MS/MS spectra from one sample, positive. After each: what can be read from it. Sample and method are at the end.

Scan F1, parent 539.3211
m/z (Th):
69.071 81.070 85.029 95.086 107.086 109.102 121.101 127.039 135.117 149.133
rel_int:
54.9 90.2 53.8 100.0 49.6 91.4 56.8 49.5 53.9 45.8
C29H47O9+; most likely C29H46O9 as [M+H]+. No structure assigned. tR 5.7 min.
Peak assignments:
- 149.133 C11H17+
- 135.117 C10H15+
- 127.039 C6H7O3+
- 121.101 C9H13+
- 109.102 C8H13+
- 107.086 C8H11+
- 95.086 C7H11+
- 85.029 C4H5O2+
- 81.070 C6H9+
- 69.071 C5H9+

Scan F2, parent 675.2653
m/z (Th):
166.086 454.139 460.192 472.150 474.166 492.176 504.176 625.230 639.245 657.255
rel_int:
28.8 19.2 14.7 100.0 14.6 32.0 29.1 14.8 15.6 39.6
C35H39N4O10+; most likely C35H38N4O10 as [M+H]+. No structure assigned. Class: Tetrapyrroles and derivatives. tR 5.7 min.
Peak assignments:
- 657.255 C35H37N4O9+ loss of H2O
- 639.245 C35H35N4O8+ loss of 2 H2O
- 625.230 C34H33N4O8+ loss of CH6O2
- 504.176 C27H26N3O7+ loss of C8H13NO3
- 492.176 C26H26N3O7+ loss of C9H13NO3
- 474.166 C26H24N3O6+
- 472.150 C26H22N3O6+
- 454.139 C26H20N3O5+
- 166.086 C9H12NO2+

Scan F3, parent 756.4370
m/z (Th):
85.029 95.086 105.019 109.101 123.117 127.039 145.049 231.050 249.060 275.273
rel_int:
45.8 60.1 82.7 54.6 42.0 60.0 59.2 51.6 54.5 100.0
Tentative composition C35H66NO16+. tR 5.7 min.
Peak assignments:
- 275.273 C20H35+
- 249.060 C9H13O8+
- 231.050 C9H11O7+
- 145.049 C6H9O4+
- 127.039 C6H7O3+
- 109.101 C8H13+
- 105.019 C3H5O4+
- 95.086 C7H11+
- 85.029 C4H5O2+

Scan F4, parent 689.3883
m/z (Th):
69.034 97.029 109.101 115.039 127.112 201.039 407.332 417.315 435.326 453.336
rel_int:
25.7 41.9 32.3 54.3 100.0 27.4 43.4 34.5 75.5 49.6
Tentative composition C38H57O11+. tR 5.7 min.
Peak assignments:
- 453.336 C30H45O3+
- 435.326 C30H43O2+
- 417.315 C30H41O+
- 407.332 C29H43O+
- 201.039 C8H9O6+
- 127.112 C8H15O+
- 115.039 C5H7O3+
- 109.101 C8H13+
- 97.029 C5H5O2+
- 69.034 C4H5O+

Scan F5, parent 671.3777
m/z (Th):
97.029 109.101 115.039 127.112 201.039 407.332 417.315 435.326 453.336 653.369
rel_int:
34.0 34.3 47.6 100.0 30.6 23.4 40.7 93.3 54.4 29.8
Tentative composition C38H55O10+. tR 5.7 min.
Peak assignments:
- 653.369 C38H53O9+ loss of H2O
- 453.336 C30H45O3+
- 435.326 C30H43O2+
- 417.315 C30H41O+
- 407.332 C29H43O+
- 201.039 C8H9O6+
- 127.112 C8H15O+
- 115.039 C5H7O3+
- 109.101 C8H13+
- 97.029 C5H5O2+

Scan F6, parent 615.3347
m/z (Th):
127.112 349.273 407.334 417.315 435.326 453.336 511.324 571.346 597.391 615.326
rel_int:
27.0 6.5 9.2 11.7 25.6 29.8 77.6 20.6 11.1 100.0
Ranked ion formulas (unconfirmed): C29H52NaO12+, score 0.09. Losses from the precursor: CO2 to 571.346. tR 5.8 min.

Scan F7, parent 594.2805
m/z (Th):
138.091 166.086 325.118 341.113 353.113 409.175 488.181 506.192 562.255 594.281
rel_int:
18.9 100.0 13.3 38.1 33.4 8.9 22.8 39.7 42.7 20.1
Tentative composition C32H40N3O8+. tR 5.8 min.
Peak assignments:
- 594.281 precursor
- 562.255 C31H36N3O7+ loss of CH4O
- 506.192 C27H28N3O7+ loss of C5H12O
- 409.175 C23H25N2O5+ loss of C9H15NO3
- 353.113 C19H17N2O5+
- 341.113 C18H17N2O5+
- 325.118 C18H17N2O4+
- 166.086 C9H12NO2+
- 138.091 C8H12NO+

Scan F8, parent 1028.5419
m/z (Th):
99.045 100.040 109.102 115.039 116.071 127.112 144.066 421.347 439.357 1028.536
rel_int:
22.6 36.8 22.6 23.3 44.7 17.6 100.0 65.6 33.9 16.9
Tentative composition C51H82NO20+. tR 5.9 min.
Peak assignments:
- 1028.536 precursor
- 439.357 C30H47O2+
- 421.347 C30H45O+
- 127.112 C8H15O+
- 115.039 C5H7O3+
- 109.102 C8H13+
- 99.045 C5H7O2+

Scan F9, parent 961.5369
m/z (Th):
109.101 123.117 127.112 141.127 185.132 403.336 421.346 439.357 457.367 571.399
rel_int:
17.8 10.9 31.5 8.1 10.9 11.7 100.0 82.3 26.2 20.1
C48H81O19+; most likely C48H80O19 as [M+H]+. No structure assigned. Class: Steroids and steroid derivatives. tR 5.9 min.
Peak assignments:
- 571.399 C35H55O6+
- 457.367 C30H49O3+
- 439.357 C30H47O2+
- 421.346 C30H45O+
- 403.336 C30H43+
- 185.132 C14H17+
- 141.127 C9H17O+
- 127.112 C8H15O+
- 109.101 C8H13+

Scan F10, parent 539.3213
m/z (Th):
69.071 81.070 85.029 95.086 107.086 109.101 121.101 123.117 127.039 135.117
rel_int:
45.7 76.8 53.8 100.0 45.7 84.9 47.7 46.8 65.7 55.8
Tentative composition C29H47O9+. tR 6.0 min.
Peak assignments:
- 135.117 C10H15+
- 127.039 C6H7O3+
- 121.101 C9H13+
- 109.101 C8H13+
- 107.086 C8H11+
- 95.086 C7H11+
- 85.029 C4H5O2+
- 81.070 C6H9+
- 69.071 C5H9+

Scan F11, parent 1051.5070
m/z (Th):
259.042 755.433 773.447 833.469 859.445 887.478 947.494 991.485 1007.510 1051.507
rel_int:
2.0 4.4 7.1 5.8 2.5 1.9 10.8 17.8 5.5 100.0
C51H80NaO21+; most likely C51H80O21 as [M+Na]+. No structure assigned. Class: Steroids and steroid derivatives. tR 6.0 min.
Peak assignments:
- 1051.507 precursor
- 991.485 C49H76NaO19+ loss of C2H4O2
- 755.433 C41H64NaO11+

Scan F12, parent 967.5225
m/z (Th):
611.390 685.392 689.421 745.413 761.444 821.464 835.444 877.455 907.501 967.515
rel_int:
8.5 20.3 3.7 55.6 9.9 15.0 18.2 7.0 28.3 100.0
Losses from the precursor: C2H4O2 to 907.501, C6H10O4 to 821.464. tR 6.1 min.

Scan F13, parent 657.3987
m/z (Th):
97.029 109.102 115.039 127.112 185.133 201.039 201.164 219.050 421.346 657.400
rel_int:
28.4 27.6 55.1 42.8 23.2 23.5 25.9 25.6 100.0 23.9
Tentative composition C38H57O9+. tR 6.2 min.
Peak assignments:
- 657.400 precursor
- 421.346 C30H45O+
- 219.050 C8H11O7+
- 201.164 C15H21+
- 201.039 C8H9O6+
- 185.133 C14H17+
- 127.112 C8H15O+
- 115.039 C5H7O3+
- 109.102 C8H13+
- 97.029 C5H5O2+

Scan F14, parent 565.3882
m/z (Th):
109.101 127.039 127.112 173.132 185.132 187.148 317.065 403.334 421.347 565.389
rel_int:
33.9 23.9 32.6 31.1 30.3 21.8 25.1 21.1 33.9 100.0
C36H53O5+; most likely C36H52O5 as [M+H]+. No structure assigned. This scan alone may not settle the call. tR 6.3 min.
Peak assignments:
- 565.389 precursor
- 421.347 C30H45O+ loss of C6H8O4
- 187.148 C14H19+
- 185.132 C14H17+
- 173.132 C13H17+
- 127.112 C8H15O+
- 127.039 C6H7O3+
- 109.101 C8H13+

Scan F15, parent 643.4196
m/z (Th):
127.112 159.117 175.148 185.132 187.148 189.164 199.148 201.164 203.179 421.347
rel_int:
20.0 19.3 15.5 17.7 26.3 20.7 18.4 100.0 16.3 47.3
Tentative composition C38H59O8+. tR 6.3 min.
Peak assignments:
- 421.347 C30H45O+
- 203.179 C15H23+
- 201.164 C15H21+
- 199.148 C15H19+
- 189.164 C14H21+
- 187.148 C14H19+
- 185.132 C14H17+
- 175.148 C13H19+
- 159.117 C12H15+
- 127.112 C8H15O+

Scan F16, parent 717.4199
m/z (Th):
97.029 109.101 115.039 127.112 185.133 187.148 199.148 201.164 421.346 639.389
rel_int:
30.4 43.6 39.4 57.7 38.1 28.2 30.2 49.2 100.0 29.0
Tentative composition C40H61O11+. tR 6.3 min.
Peak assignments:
- 639.389 C38H55O8+ loss of C2H6O3
- 421.346 C30H45O+
- 201.164 C15H21+
- 199.148 C15H19+
- 187.148 C14H19+
- 185.133 C14H17+
- 127.112 C8H15O+
- 115.039 C5H7O3+
- 109.101 C8H13+
- 97.029 C5H5O2+

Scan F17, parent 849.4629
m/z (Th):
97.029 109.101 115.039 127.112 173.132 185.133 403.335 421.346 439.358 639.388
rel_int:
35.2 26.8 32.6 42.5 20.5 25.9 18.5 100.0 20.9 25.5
Tentative composition C43H70NaO15+. This ion alone may not settle the call. tR 6.4 min.
Peak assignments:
- 639.388 C36H56NaO8+
- 185.133 C14H17+
- 173.132 C13H17+
- 127.112 C8H15O+
- 115.039 C5H7O3+
- 109.101 C8H13+
- 97.029 C5H5O2+

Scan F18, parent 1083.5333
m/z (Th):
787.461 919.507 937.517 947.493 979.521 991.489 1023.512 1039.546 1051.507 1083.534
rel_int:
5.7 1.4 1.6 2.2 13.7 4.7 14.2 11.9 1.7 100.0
C52H84NaO22+; most likely C52H84O22 as [M+Na]+. No structure assigned. Class: Steroids and steroid derivatives. tR 6.4 min.
Peak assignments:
- 1083.534 precursor
- 1051.507 C51H80NaO21+ loss of CH4O
- 1039.546 C51H84NaO20+ loss of CO2
- 1023.512 C50H80NaO20+ loss of C2H4O2

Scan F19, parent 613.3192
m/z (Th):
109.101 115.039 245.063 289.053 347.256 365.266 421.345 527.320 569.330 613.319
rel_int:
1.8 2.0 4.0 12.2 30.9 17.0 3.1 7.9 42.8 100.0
C29H50NaO12+; most likely C29H50O12 as [M+Na]+. No structure assigned. tR 6.5 min.
Peak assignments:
- 613.319 precursor
- 569.330 C28H50NaO10+ loss of CO2
- 527.320 C26H48NaO9+ loss of C3H2O3
- 365.266 C20H38NaO4+
- 347.256 C20H36NaO3+
- 289.053 C9H14NaO9+
- 245.063 C8H14NaO7+
- 115.039 C5H7O3+
- 109.101 C8H13+

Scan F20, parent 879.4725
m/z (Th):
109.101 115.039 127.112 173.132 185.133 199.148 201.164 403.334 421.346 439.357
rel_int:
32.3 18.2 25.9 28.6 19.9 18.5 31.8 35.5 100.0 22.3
Fragments with one fitting formula: 173.132 C13H17+, 115.039 C5H7O3+, 109.101 C8H13+. tR 6.6 min.

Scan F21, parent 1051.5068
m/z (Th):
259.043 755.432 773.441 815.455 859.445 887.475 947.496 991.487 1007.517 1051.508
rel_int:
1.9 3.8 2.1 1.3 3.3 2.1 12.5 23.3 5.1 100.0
C51H80NaO21+; most likely C51H80O21 as [M+Na]+. No structure assigned. Class: Steroids and steroid derivatives. tR 6.6 min.
Peak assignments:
- 1051.508 precursor
- 1007.517 C50H80NaO19+ loss of CO2
- 991.487 C49H76NaO19+ loss of C2H4O2
- 947.496 C48H76NaO17+ loss of C3H4O4
- 887.475 C46H72NaO15+ loss of C5H8O6
- 859.445 C44H68NaO15+ loss of C7H12O6
- 815.455 C43H68NaO13+
- 259.043 C8H12NaO8+

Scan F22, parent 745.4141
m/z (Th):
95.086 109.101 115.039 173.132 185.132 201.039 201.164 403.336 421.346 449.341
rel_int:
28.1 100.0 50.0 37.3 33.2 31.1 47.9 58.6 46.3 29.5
Tentative composition C39H62NaO12+. This ion alone may not settle the call. tR 6.6 min.
Peak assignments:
- 201.164 C15H21+
- 201.039 C8H9O6+
- 185.132 C14H17+
- 173.132 C13H17+
- 115.039 C5H7O3+
- 109.101 C8H13+
- 95.086 C7H11+

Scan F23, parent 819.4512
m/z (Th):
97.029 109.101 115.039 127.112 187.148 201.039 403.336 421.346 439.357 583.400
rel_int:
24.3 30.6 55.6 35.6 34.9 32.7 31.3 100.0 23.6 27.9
C42H68NaO14+; most likely C42H68O14 as [M+Na]+. No structure assigned. Class: Prenol lipids. This ion alone may not settle the call. tR 6.6 min.
Peak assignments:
- 201.039 C8H9O6+
- 187.148 C14H19+
- 127.112 C8H15O+
- 115.039 C5H7O3+
- 109.101 C8H13+
- 97.029 C5H5O2+

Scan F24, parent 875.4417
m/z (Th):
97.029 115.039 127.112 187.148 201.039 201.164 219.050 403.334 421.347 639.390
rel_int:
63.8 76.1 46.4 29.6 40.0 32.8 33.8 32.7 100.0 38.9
Tentative composition C44H68NaO16+. This scan alone may not settle the call. tR 6.7 min.
Chance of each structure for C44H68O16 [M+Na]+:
- 0.16 Rivaloside A, CC(=O)OC1CC2(C)C(CCC3(C)C2CC=C2C4C(=O)C(C)(C)CCC4(C(=O)OC4OC(COC5OC(CO)C(O)C(O)C5O)C(O)C(O)C4O)CCC23C)C(C)(C)C1O
- 0.84 none of these
Peak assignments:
- 219.050 C8H11O7+
- 201.164 C15H21+
- 201.039 C8H9O6+
- 187.148 C14H19+
- 127.112 C8H15O+
- 115.039 C5H7O3+
- 97.029 C5H5O2+

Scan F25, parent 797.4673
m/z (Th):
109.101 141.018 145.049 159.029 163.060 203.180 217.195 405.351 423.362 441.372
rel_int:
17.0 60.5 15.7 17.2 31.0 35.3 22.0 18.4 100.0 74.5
Tentatively Soyasaponin III, CC1(C)CC(O)C2(C)CCC3(C)C(=CCC4C5(C)CCC(OC6OC(C(=O)O)C(O)C(O)C6OC6OC(CO)C(O)C(O)C6O)C(C)(CO)C5CCC43C)C2C1 or a related isomer (C42H68O14, [M+H]+). tR 6.7 min.
Chance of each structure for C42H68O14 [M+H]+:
- 0.29 Soyasaponin III, CC1(C)CC(O)C2(C)CCC3(C)C(=CCC4C5(C)CCC(OC6OC(C(=O)O)C(O)C(O)C6OC6OC(CO)C(O)C(O)C6O)C(C)(CO)C5CCC43C)C2C1
- 0.71 none of these
Peak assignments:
- 441.372 C30H49O2+
- 423.362 C30H47O+
- 405.351 C30H45+
- 217.195 C16H25+
- 203.180 C15H23+
- 163.060 C6H11O5+
- 159.029 C6H7O5+
- 145.049 C6H9O4+
- 141.018 C6H5O4+
- 109.101 C8H13+

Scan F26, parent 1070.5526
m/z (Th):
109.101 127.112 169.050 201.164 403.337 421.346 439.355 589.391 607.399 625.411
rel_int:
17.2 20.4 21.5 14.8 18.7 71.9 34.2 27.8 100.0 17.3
Tentative composition C53H84NO21+. tR 6.8 min.
Peak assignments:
- 625.411 C38H57O7+
- 607.399 C38H55O6+
- 589.391 C38H53O5+
- 421.346 C30H45O+
- 403.337 C30H43+
- 201.164 C15H21+
- 169.050 C8H9O4+
- 127.112 C8H15O+
- 109.101 C8H13+

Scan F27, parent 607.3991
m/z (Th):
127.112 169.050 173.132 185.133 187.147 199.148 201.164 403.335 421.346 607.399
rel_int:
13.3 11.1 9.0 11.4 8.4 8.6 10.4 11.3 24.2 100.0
Tentative composition C38H55O6+. tR 6.8 min.
Peak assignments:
- 607.399 precursor
- 421.346 C30H45O+ loss of C8H10O5
- 403.335 C30H43+
- 201.164 C15H21+
- 199.148 C15H19+
- 185.133 C14H17+
- 173.132 C13H17+
- 169.050 C8H9O4+
- 127.112 C8H15O+

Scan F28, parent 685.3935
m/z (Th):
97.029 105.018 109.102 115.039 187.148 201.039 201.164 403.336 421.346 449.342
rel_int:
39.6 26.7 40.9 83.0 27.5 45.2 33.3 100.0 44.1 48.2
Ranked ion formulas (unconfirmed): C39H57O10+, score 0.77. The first would be C39H56O10 as [M+H]+. Assuming C39H57O10+: fragment formulas: 449.342 C31H45O2+, 421.346 C30H45O+, 403.336 C30H43+, 201.164 C15H21+, 201.039 C8H9O6+, 187.148 C14H19+, 115.039 C5H7O3+, 109.102 C8H13+, 105.018 C3H5O4+, 97.029 C5H5O2+. tR 6.9 min.

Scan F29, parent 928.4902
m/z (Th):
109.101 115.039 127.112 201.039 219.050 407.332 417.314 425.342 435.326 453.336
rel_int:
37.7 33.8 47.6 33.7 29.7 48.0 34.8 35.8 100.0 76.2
Tentative composition C46H74NO18+. tR 6.9 min.
Peak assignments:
- 453.336 C30H45O3+
- 435.326 C30H43O2+
- 425.342 C29H45O2+
- 417.314 C30H41O+
- 407.332 C29H43O+
- 219.050 C8H11O7+
- 201.039 C8H9O6+
- 127.112 C8H15O+
- 115.039 C5H7O3+
- 109.101 C8H13+

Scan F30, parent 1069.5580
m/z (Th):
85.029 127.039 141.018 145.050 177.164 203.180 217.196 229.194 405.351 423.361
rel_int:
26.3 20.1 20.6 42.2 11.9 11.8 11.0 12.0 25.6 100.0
[M+H]+ of C54H84O21; probably Soyasaponin bg, CC1=C(O)C(=O)CC(OC2CC(C)(C)CC3C4=CCC5C6(C)CCC(OC7OC(C(=O)O)C(O)C(O)C7OC7OC(CO)C(O)C(O)C7OC7OC(C)C(O)C(O)C7O)C(C)(CO)C6CCC5(C)C4(C)CCC23C)O1 or a near isomer. tR 7.2 min.
Chance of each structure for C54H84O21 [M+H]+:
- 0.18 Soyasaponin bg, CC1=C(O)C(=O)CC(OC2CC(C)(C)CC3C4=CCC5C6(C)CCC(OC7OC(C(=O)O)C(O)C(O)C7OC7OC(CO)C(O)C(O)C7OC7OC(C)C(O)C(O)C7O)C(C)(CO)C6CCC5(C)C4(C)CCC23C)O1
- 0.82 none of these
Peak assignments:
- 423.361 C30H47O+
- 405.351 C30H45+
- 217.196 C16H25+
- 203.180 C15H23+
- 177.164 C13H21+
- 145.050 C6H9O4+
- 141.018 C6H5O4+
- 127.039 C6H7O3+
- 85.029 C4H5O2+

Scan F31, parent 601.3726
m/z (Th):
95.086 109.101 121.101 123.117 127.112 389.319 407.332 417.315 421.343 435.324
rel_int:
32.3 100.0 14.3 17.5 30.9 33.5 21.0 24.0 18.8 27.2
Tentative composition C35H53O8+. tR 7.2 min.
Peak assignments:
- 417.315 C30H41O+ loss of C5H12O7
- 407.332 C29H43O+ loss of C6H10O7
- 389.319 C29H41+
- 127.112 C8H15O+
- 121.101 C9H13+
- 109.101 C8H13+
- 95.086 C7H11+

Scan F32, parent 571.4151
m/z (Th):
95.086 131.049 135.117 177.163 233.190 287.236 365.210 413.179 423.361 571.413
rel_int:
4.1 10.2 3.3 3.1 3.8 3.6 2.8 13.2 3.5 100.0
Fragments with one fitting formula: 135.117 C10H15+, 95.086 C7H11+. tR 7.2 min.

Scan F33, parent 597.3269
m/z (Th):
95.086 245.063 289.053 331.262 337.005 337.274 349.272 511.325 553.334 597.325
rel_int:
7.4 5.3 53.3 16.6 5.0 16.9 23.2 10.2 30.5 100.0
Fragments with one fitting formula: 95.086 C7H11+. tR 7.2 min.

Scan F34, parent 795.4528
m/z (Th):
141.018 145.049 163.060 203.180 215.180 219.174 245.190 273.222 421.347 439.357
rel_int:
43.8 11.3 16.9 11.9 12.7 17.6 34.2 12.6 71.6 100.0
C42H67O14+; most likely C42H66O14 as [M+H]+. No structure assigned. tR 7.3 min.
Chance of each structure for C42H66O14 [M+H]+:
- 0.11 CC1(C)CC(=O)C2(C)CCC3(C)C(=CCC4C5(C)CCC(OC6OC(C(=O)O)C(O)C(O)C6OC6OC(CO)C(O)C(O)C6O)C(C)(CO)C5CCC43C)C2C1
- 0.89 none of these
Peak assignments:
- 439.357 C30H47O2+
- 421.347 C30H45O+
- 273.222 C19H29O+
- 245.190 C17H25O+
- 219.174 C15H23O+
- 215.180 C16H23+
- 203.180 C15H23+
- 163.060 C6H11O5+
- 145.049 C6H9O4+
- 141.018 C6H5O4+

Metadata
Organism or sample type: Astragalus canadensis
Instrument: Orbitrap Fusion
Setting: botanical garden, adult live plants
Data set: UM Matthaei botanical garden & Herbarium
Keywords: Plant peptides
Repository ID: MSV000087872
